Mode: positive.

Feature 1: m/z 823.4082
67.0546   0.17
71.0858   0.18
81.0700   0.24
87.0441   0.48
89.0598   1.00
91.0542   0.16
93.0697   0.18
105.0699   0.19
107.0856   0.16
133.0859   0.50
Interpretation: Small ions: 107.0856 C8H11+, 105.0699 C8H9+, 93.0697 C7H9+, 91.0542 C7H7+, 89.0598 C4H9O2+, 87.0441 C4H7O2+, 81.0700 C6H9+, 71.0858 C5H11+, 67.0546 C5H7+. Possible markers: 91.0542 (benzyl or tropylium), 89.0598 (polyethylene glycol unit). Elutes at 7.0 min.

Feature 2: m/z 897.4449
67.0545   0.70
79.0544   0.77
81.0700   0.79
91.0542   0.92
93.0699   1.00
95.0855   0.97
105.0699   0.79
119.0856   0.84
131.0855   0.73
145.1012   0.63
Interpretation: Small ions: 145.1012 C11H13+, 131.0855 C10H11+, 119.0856 C9H11+, 105.0699 C8H9+, 95.0855 C7H11+, 93.0699 C7H9+, 91.0542 C7H7+, 81.0700 C6H9+, 79.0544 C6H7+, 67.0545 C5H7+. Possible markers: 91.0542 (benzyl or tropylium). Elutes at 6.9 min.

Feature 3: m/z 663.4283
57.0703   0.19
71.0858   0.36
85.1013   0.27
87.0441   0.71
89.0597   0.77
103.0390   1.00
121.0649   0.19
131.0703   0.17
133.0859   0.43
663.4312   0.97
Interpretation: Small ions: 131.0703 C6H11O3+, 121.0649 C8H9O+, 103.0390 C4H7O3+, 89.0597 C4H9O2+, 87.0441 C4H7O2+, 85.1013 C6H13+, 71.0858 C5H11+, 57.0703 C4H9+. Possible markers: 89.0597 (polyethylene glycol unit). Elutes at 6.9 min.

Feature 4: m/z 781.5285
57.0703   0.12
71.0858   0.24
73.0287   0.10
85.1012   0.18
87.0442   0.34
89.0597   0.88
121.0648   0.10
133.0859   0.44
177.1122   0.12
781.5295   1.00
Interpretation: Best ion formula, uncertain: C38H78NaO14+. This ion alone may not settle the call. Elutes at 6.9 min.
Fragment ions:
  781.5295: C38H78NaO14+ (precursor)
  177.1122: C8H17O4+
  121.0648: C8H9O+
  89.0597: C4H9O2+
  87.0442: C4H7O2+
  85.1012: C6H13+
  73.0287: C3H5O2+
  71.0858: C5H11+
  57.0703: C4H9+

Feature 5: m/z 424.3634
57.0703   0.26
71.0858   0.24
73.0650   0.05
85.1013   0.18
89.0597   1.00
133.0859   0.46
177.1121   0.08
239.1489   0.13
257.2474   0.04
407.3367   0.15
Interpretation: Tentatively Laureth-5, CCCCCCCCCCCCOCCOCCOCCOCCOCCO or a related isomer (C22H46O6, [M+NH4]+). Likely class: Organooxygen compounds. Elutes at 7.0 min.
Fragment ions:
  407.3367: C22H47O6+ loss of NH3
  239.1489: C10H23O6+
  85.1013: C6H13+
  73.0650: C4H9O+
  71.0858: C5H11+
  57.0703: C4H9+
Possible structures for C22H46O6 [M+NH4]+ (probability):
  Laureth-5, CCCCCCCCCCCCOCCOCCOCCOCCOCCO (69%)
  CCCCCC(C)CCCCCOCCOCCOCCOCCOCCO (7%)
  CCCCCCCCC(C)CCOCCOCCOCCOCCOCCO (6%)
  CCCCCCC(C)CCCCOCCOCCOCCOCCOCCO (3%)
  not listed (15%)

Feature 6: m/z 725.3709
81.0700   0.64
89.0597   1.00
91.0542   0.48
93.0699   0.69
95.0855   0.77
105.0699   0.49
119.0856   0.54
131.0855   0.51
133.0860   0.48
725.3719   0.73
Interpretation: Small ions: 131.0855 C10H11+, 119.0856 C9H11+, 105.0699 C8H9+, 95.0855 C7H11+, 93.0699 C7H9+, 91.0542 C7H7+, 89.0597 C4H9O2+, 81.0700 C6H9+. Possible markers: 91.0542 (benzyl or tropylium), 89.0597 (polyethylene glycol unit). Formula candidates: C35H58NaO14+, score 0.23. Elutes at 6.8 min.

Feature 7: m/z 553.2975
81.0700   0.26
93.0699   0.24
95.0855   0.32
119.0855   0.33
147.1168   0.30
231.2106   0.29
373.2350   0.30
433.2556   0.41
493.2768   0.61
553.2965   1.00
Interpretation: Losses from the precursor: C2H4O2 to 493.2768, C6H12O6 to 373.2350. Small ions: 147.1168 C11H15+, 119.0855 C9H11+, 95.0855 C7H11+, 93.0699 C7H9+, 81.0700 C6H9+. Formula candidates: C27H46NaO10+, score 0.25. Elutes at 6.8 min.

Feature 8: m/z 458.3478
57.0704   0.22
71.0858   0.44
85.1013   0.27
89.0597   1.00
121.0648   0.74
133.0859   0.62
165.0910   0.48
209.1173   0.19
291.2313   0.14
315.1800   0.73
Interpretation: Tentatively CCCCCCCCCc1ccc(OCCOCCOCCOCCOCCO)cc1 or a related isomer (C25H44O6, [M+NH4]+). Likely class: Benzene and substituted derivatives. Elutes at 6.8 min.
Fragment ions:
  315.1800: C16H27O6+
  209.1173: C12H17O3+
  165.0910: C10H13O2+
  121.0648: C8H9O+
  85.1013: C6H13+
  71.0858: C5H11+
  57.0704: C4H9+
Possible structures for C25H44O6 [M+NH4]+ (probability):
  CCCCCCC(C)(C)c1ccc(OCCOCCOCCOCCOCCO)cc1 (28%)
  CCCCCCCCCc1ccc(OCCOCCOCCOCCOCCO)cc1 (14%)
  not listed (58%)

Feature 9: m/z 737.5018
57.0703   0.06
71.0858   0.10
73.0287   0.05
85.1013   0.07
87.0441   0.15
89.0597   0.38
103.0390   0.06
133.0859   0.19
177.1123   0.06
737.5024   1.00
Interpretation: Ion C36H74NaO13+, likely [M+Na]+ of C36H74O13; structure open. This ion alone may not settle the call. Elutes at 6.9 min.
Fragment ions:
  737.5024: C36H74NaO13+ (precursor)
  177.1123: C8H17O4+
  103.0390: C4H7O3+
  89.0597: C4H9O2+
  87.0441: C4H7O2+
  85.1013: C6H13+
  73.0287: C3H5O2+
  71.0858: C5H11+
  57.0703: C4H9+

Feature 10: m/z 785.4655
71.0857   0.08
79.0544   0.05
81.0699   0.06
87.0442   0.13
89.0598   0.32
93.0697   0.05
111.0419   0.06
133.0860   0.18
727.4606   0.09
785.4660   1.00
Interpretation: Tentatively CCCCCCCCCc1ccc(OCCOCCOCCOCCOCCOCCOCCOCCOCCOCCOCCOCC(=O)O)cc1 or a related isomer (C39H70O14, [M+Na]+). This ion alone may not settle the call. Elutes at 6.7 min.
Fragment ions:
  785.4660: C39H70NaO14+ (precursor)
  111.0419: C4H8NaO2+
  93.0697: C7H9+
  89.0598: C4H9O2+
  87.0442: C4H7O2+
  81.0699: C6H9+
  79.0544: C6H7+
  71.0857: C5H11+

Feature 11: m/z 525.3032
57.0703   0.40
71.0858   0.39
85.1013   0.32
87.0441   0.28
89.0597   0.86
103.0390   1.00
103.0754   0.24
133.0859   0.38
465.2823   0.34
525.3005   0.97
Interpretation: Best ion formula, uncertain: C26H46NaO9+. This ion alone may not settle the call. Elutes at 7.0 min.
Fragment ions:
  525.3005: C26H46NaO9+ (precursor)
  465.2823: C24H42NaO7+ loss of C2H4O2
  103.0754: C5H11O2+
  103.0390: C4H7O3+
  89.0597: C4H9O2+
  87.0441: C4H7O2+
  85.1013: C6H13+
  71.0858: C5H11+
  57.0703: C4H9+

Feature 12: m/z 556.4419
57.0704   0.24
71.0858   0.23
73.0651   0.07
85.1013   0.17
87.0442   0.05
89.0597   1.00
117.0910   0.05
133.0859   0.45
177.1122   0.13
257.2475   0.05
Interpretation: [M+NH4]+ of C28H58O9; probably Octaethylene glycol monododecyl ether, CCCCCCCCCCCCOCCOCCOCCOCCOCCOCCOCCOCCO or a near isomer. Likely class: Organooxygen compounds. Elutes at 6.9 min.
Fragment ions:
  257.2475: C16H33O2+
  177.1122: C8H17O4+
  117.0910: C6H13O2+
  89.0597: C4H9O2+
  87.0442: C4H7O2+
  85.1013: C6H13+
  73.0651: C4H9O+
  71.0858: C5H11+
  57.0704: C4H9+
Possible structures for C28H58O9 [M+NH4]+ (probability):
  Octaethylene glycol monododecyl ether, CCCCCCCCCCCCOCCOCCOCCOCCOCCOCCOCCOCCO (74%)
  not listed (26%)

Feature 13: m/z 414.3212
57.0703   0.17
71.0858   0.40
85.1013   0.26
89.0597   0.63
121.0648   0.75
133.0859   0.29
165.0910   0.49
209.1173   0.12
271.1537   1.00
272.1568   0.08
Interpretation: Tentatively nonoxynol 4, CCCCCCCCCc1ccc(OCCOCCOCCOCCO)cc1 or a related isomer (C23H40O5, [M+NH4]+). Elutes at 6.8 min.
Fragment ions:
  271.1537: C14H23O5+
  209.1173: C12H17O3+
  165.0910: C10H13O2+
  121.0648: C8H9O+
  85.1013: C6H13+
  71.0858: C5H11+
  57.0703: C4H9+
Possible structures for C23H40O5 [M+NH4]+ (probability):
  CCCCCCC(C)(C)c1ccc(OCCOCCOCCOCCO)cc1 (30%)
  nonoxynol 4, CCCCCCCCCc1ccc(OCCOCCOCCOCCO)cc1 (19%)
  not listed (51%)

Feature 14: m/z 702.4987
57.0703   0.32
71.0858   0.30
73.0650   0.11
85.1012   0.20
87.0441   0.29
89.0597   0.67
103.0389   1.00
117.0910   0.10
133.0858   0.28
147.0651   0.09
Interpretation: Tentatively CCCCCCCCCCCCOCCOCCOCCOCCOCCOCCOCCOCCOCCOCCOCC(=O)O or a related isomer (C34H68O13, [M+NH4]+). Elutes at 6.9 min.
Fragment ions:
  147.0651: C6H11O4+
  117.0910: C6H13O2+
  103.0389: C4H7O3+
  89.0597: C4H9O2+
  87.0441: C4H7O2+
  85.1012: C6H13+
  73.0650: C4H9O+
  71.0858: C5H11+
  57.0703: C4H9+
Possible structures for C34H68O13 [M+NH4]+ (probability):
  CCCCCCCCCCCCOCCOCCOCCOCCOCCOCCOCCOCCOCCOCCOCC(=O)O (54%)
  not listed (46%)

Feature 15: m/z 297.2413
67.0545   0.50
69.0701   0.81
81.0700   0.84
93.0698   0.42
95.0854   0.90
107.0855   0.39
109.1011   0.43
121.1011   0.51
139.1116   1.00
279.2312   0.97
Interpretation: Probably FA 18:2;O, C18H32O3, as [M+H]+. Elutes at 6.7 min.
Fragment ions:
  279.2312: C18H31O2+ loss of H2O
  139.1116: C9H15O+
  121.1011: C9H13+
  109.1011: C8H13+
  107.0855: C8H11+
  95.0854: C7H11+
  93.0698: C7H9+
  81.0700: C6H9+
  69.0701: C5H9+
  67.0545: C5H7+

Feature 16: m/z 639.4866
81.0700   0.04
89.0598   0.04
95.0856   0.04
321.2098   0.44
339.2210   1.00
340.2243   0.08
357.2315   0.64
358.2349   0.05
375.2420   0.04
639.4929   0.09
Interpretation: Formula candidates: C34H73O6P2+, score 0.10. Elutes at 6.9 min.

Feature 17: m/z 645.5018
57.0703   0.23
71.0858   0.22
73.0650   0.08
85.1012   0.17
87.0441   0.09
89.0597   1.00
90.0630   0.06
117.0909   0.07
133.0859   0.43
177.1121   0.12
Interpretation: Small ions: 117.0909 C6H13O2+, 89.0597 C4H9O2+, 87.0441 C4H7O2+, 85.1012 C6H13+, 73.0650 C4H9O+, 71.0858 C5H11+, 57.0703 C4H9+. Possible markers: 89.0597 (polyethylene glycol unit). Formula candidates: C35H69N2O8+, score 0.12. Elutes at 6.9 min.

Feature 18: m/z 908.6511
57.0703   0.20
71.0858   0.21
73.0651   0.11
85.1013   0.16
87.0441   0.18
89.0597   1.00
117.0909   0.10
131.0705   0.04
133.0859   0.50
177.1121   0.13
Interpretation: Tentatively CCCCCCCCCCCCOCCOCCOCCOCCOCCOCCOCCOCCOCCOCCOCCOCCOCCOCCOCCOCCO or a related isomer (C44H90O17, [M+NH4]+). Elutes at 6.8 min.
Fragment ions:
  177.1121: C8H17O4+
  131.0705: C6H11O3+
  117.0909: C6H13O2+
  89.0597: C4H9O2+
  87.0441: C4H7O2+
  85.1013: C6H13+
  73.0651: C4H9O+
  71.0858: C5H11+
  57.0703: C4H9+
Possible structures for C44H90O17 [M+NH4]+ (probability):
  CCCCCCCCCCCCOCCOCCOCCOCCOCCOCCOCCOCCOCCOCCOCCOCCOCCOCCOCCOCCO (25%)
  not listed (75%)

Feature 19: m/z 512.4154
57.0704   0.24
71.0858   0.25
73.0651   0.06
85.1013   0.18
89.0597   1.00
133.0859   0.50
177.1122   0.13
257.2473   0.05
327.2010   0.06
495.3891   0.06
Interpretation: Tentatively Dodecylheptaglycol, CCCCCCCCCCCCOCCOCCOCCOCCOCCOCCOCCO or a related isomer (C26H54O8, [M+NH4]+). Likely class: Organooxygen compounds. Elutes at 7.0 min.
Fragment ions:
  495.3891: C26H55O8+ loss of NH3
  327.2010: C14H31O8+
  257.2473: C16H33O2+
  177.1122: C8H17O4+
  89.0597: C4H9O2+
  85.1013: C6H13+
  73.0651: C4H9O+
  71.0858: C5H11+
  57.0704: C4H9+
Possible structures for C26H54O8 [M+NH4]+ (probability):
  Dodecylheptaglycol, CCCCCCCCCCCCOCCOCCOCCOCCOCCOCCOCCO (54%)
  not listed (46%)

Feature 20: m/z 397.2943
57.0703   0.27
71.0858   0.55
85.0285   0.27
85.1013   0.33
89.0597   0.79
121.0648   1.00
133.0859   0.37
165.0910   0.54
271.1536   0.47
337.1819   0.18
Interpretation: Tentatively nonoxynol 4, CCCCCCCCCc1ccc(OCCOCCOCCOCCO)cc1 or a related isomer (C23H40O5, [M+H]+). Elutes at 6.8 min.
Fragment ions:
  271.1536: C14H23O5+
  165.0910: C10H13O2+
  121.0648: C8H9O+
  85.1013: C6H13+
  85.0285: C4H5O2+
  71.0858: C5H11+
  57.0703: C4H9+
Possible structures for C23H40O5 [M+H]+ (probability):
  CCCCCCC(C)(C)c1ccc(OCCOCCOCCOCCO)cc1 (17%)
  nonoxynol 4, CCCCCCCCCc1ccc(OCCOCCOCCOCCO)cc1 (15%)
  not listed (68%)

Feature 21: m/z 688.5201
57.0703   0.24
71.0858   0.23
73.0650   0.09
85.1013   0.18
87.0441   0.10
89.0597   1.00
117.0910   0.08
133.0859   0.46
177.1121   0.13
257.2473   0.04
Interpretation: Tentatively CCCCCCCCCCCCOCCOCCOCCOCCOCCOCCOCCOCCOCCOCCOCCO or a related isomer (C34H70O12, [M+NH4]+). Likely class: Organooxygen compounds. Elutes at 6.9 min.
Fragment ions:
  257.2473: C16H33O2+
  177.1121: C8H17O4+
  117.0910: C6H13O2+
  89.0597: C4H9O2+
  87.0441: C4H7O2+
  85.1013: C6H13+
  73.0650: C4H9O+
  71.0858: C5H11+
  57.0703: C4H9+
Possible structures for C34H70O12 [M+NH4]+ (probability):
  CCCCCCCCCCCCOCCOCCOCCOCCOCCOCCOCCOCCOCCOCCOCCO (57%)
  not listed (43%)

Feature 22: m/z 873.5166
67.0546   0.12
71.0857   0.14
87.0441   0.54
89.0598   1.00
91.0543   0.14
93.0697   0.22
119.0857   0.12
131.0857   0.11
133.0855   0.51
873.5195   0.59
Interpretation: Tentatively CCCCCCCCCc1ccc(OCCOCCOCCOCCOCCOCCOCCOCCOCCOCCOCCOCCOCCOCC(=O)O)cc1 or a related isomer (C43H78O16, [M+Na]+). This ion alone may not settle the call. Elutes at 6.7 min.
Fragment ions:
  873.5195: C43H78NaO16+ (precursor)
  131.0857: C10H11+
  119.0857: C9H11+
  93.0697: C7H9+
  91.0543: C7H7+
  89.0598: C4H9O2+
  87.0441: C4H7O2+
  71.0857: C5H11+
  67.0546: C5H7+

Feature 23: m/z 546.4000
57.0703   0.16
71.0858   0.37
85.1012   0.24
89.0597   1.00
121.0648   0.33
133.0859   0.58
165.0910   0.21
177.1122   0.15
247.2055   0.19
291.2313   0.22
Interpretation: Tentatively CCCCCCCCCc1ccc(OCCOCCOCCOCCOCCOCCOCCO)cc1 or a related isomer (C29H52O8, [M+NH4]+). Likely class: Benzene and substituted derivatives. Elutes at 6.8 min.
Fragment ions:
  291.2313: C19H31O2+
  247.2055: C17H27O+
  165.0910: C10H13O2+
  121.0648: C8H9O+
  85.1012: C6H13+
  71.0858: C5H11+
  57.0703: C4H9+
Possible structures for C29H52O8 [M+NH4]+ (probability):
  CCCCCCCCCc1ccc(OCCOCCOCCOCCOCCOCCOCCO)cc1 (22%)
  CCCCCCC(C)(C)c1ccc(OCCOCCOCCOCCOCCOCCOCCO)cc1 (18%)
  not listed (60%)

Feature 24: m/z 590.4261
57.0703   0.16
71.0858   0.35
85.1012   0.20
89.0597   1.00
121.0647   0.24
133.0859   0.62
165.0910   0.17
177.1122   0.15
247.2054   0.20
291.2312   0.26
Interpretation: Tentatively CCCCCCCCCc1ccc(OCCOCCOCCOCCOCCOCCOCCOCCO)cc1 or a related isomer (C31H56O9, [M+NH4]+). Likely class: Phenol ethers. Elutes at 6.8 min.
Fragment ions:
  291.2312: C19H31O2+
  247.2054: C17H27O+
  165.0910: C10H13O2+
  121.0647: C8H9O+
  85.1012: C6H13+
  71.0858: C5H11+
  57.0703: C4H9+
Possible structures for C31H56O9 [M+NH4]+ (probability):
  CCCCCCCCCc1ccc(OCCOCCOCCOCCOCCOCCOCCOCCO)cc1 (30%)
  CCCCCCC(C)(C)c1ccc(OCCOCCOCCOCCOCCOCCOCCOCCO)cc1 (20%)
  not listed (50%)

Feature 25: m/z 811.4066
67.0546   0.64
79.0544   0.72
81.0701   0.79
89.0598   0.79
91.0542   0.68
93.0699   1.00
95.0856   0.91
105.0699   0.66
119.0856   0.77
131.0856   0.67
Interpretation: Best ion formula, uncertain: C39H64NaO16+. This ion alone may not settle the call. Elutes at 6.9 min.
Fragment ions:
  131.0856: C10H11+
  119.0856: C9H11+
  105.0699: C8H9+
  95.0856: C7H11+
  93.0699: C7H9+
  91.0542: C7H7+
  89.0598: C4H9O2+
  81.0701: C6H9+
  79.0544: C6H7+
  67.0546: C5H7+

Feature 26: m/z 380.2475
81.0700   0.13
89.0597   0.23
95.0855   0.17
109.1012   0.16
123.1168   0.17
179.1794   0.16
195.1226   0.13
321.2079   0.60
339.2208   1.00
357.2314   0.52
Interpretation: Small ions: 123.1168 C9H15+, 109.1012 C8H13+, 95.0855 C7H11+, 89.0597 C4H9O2+, 81.0700 C6H9+. Possible markers: 89.0597 (polyethylene glycol unit). Elutes at 6.9 min.

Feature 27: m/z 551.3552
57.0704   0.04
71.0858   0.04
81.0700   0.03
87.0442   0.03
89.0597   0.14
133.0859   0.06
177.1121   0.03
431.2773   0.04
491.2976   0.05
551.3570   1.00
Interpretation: Best ion formula, uncertain: C29H52NaO8+. Elutes at 6.8 min.
Fragment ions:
  551.3570: C29H52NaO8+ (precursor)
  491.2976: C26H44NaO7+ loss of C3H8O
  87.0442: C4H7O2+
  81.0700: C6H9+
  71.0858: C5H11+
  57.0704: C4H9+
Possible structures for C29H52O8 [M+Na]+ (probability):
  CCCCCCCCCc1ccc(OCCOCCOCCOCCOCCOCCOCCO)cc1 (6%)
  CCCCCCC(C)(C)c1ccc(OCCOCCOCCOCCOCCOCCOCCO)cc1 (5%)
  not listed (89%)

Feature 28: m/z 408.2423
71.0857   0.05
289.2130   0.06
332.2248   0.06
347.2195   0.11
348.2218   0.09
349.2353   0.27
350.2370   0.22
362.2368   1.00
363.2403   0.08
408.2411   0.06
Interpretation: Losses from the precursor: CH2O2 to 362.2368. Formula candidates: C19H38NO6S+, score 0.10. Elutes at 6.9 min.

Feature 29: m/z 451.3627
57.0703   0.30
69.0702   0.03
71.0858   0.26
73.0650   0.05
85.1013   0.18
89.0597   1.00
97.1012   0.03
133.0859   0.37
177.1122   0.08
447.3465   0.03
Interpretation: Tentatively Hexaethylene glycol monododecyl ether, CCCCCCCCCCCCOCCOCCOCCOCCOCCOCCO or a related isomer (C24H50O7, [M+H]+). Likely class: Organooxygen compounds. Elutes at 7.0 min.
Fragment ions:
  85.1013: C6H13+
  73.0650: C4H9O+
  71.0858: C5H11+
  57.0703: C4H9+
Possible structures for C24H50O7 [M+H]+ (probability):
  Hexaethylene glycol monododecyl ether, CCCCCCCCCCCCOCCOCCOCCOCCOCCOCCO (56%)
  not listed (44%)

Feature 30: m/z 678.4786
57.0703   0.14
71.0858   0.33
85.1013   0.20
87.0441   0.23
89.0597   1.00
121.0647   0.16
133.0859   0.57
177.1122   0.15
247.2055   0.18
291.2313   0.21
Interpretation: Tentatively CCCCCCCCCc1ccc(OCCOCCOCCOCCOCCOCCOCCOCCOCCOCCO)cc1 or a related isomer (C35H64O11, [M+NH4]+). Likely class: Phenol ethers. Elutes at 6.7 min.
Fragment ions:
  291.2313: C19H31O2+
  247.2055: C17H27O+
  177.1122: C8H17O4+
  121.0647: C8H9O+
  89.0597: C4H9O2+
  87.0441: C4H7O2+
  85.1013: C6H13+
  71.0858: C5H11+
  57.0703: C4H9+
Possible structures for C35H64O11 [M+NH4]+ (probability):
  CCCCCCCCCc1ccc(OCCOCCOCCOCCOCCOCCOCCOCCOCCOCCO)cc1 (18%)
  CCCCCCC(C)(C)c1ccc(OCCOCCOCCOCCOCCOCCOCCOCCOCCOCCO)cc1 (14%)
  CC(C)CC(C)CC(C)c1ccc(OCCOCCOCCOCCOCCOCCOCCOCCOCCOCCO)cc1 (6%)
  not listed (62%)

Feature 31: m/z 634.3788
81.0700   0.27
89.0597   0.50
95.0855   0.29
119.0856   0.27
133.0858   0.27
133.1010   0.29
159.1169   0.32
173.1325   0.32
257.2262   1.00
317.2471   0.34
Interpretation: Formula candidates: C31H56NO12+, score 0.62. Under C31H56NO12+: main product ions: 317.2471 C21H33O2+, 257.2262 C19H29+, 173.1325 C13H17+, 159.1169 C12H15+, 119.0856 C9H11+, 95.0855 C7H11+, 89.0597 C4H9O2+, 81.0700 C6H9+. Elutes at 6.9 min.

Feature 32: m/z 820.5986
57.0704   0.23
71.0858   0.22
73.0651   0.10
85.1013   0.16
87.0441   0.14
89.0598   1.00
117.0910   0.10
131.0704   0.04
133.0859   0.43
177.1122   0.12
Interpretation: Ion C40H86NO15+, likely [M+NH4]+ of C40H82O15; structure open. Elutes at 6.9 min.
Fragment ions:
  177.1122: C8H17O4+
  117.0910: C6H13O2+
  89.0598: C4H9O2+
  87.0441: C4H7O2+
  85.1013: C6H13+
  73.0651: C4H9O+
  71.0858: C5H11+
  57.0704: C4H9+
Possible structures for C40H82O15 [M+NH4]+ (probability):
  CCCCCCCCCCCCOCCOCCOCCOCCOCCOCCOCCOCCOCCOCCOCCOCCOCCOCCO (42%)
  not listed (58%)

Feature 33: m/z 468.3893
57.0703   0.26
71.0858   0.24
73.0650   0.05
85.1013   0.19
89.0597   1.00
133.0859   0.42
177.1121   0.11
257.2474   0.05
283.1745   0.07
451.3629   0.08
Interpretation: Tentatively Hexaethylene glycol monododecyl ether, CCCCCCCCCCCCOCCOCCOCCOCCOCCOCCO or a related isomer (C24H50O7, [M+NH4]+). Likely class: Organooxygen compounds. Elutes at 7.0 min.
Fragment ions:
  451.3629: C24H51O7+ loss of NH3
  283.1745: C12H27O7+
  257.2474: C16H33O2+
  85.1013: C6H13+
  73.0650: C4H9O+
  71.0858: C5H11+
  57.0703: C4H9+
Possible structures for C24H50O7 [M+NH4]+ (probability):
  Hexaethylene glycol monododecyl ether, CCCCCCCCCCCCOCCOCCOCCOCCOCCOCCO (57%)
  not listed (43%)

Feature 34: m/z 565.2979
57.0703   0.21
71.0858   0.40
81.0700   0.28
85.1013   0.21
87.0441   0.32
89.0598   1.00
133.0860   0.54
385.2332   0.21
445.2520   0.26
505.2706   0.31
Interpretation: Losses from the precursor: C6H12O6 to 385.2332. Small ions: 89.0598 C4H9O2+, 87.0441 C4H7O2+, 85.1013 C6H13+, 81.0700 C6H9+, 71.0858 C5H11+, 57.0703 C4H9+. Possible markers: 89.0598 (polyethylene glycol unit). Elutes at 6.9 min.

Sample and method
Organism: Homo sapiens
Instrument: Q Exactive
Study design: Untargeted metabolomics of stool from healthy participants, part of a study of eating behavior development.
Extract: ethanol-water (9:1)
Clinical group: healthy
Method: C18 RP-UHPLC, Q Exactive, positive mode
Material: stool
Dataset: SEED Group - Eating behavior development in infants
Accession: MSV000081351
